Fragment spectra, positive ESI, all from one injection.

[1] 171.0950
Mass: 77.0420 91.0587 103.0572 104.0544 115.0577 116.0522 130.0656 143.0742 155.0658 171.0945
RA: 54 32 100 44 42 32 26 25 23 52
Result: Tentative composition C8H15N2S+. RT = 134 s

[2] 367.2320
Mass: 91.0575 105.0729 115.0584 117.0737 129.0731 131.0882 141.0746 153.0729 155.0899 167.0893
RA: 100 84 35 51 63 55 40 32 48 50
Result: Tentative composition C24H31O3+. A better scan would help confirm this. Some main peaks are unassigned, so the spectrum may be mixed. RT = 130 s

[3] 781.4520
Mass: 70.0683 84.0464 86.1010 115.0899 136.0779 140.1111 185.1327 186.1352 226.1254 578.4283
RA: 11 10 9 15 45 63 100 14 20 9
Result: Tentative composition C36H61N8O11+. The call may need more than this one scan. Some main peaks are unassigned, so the spectrum may be mixed. RT = 108 s
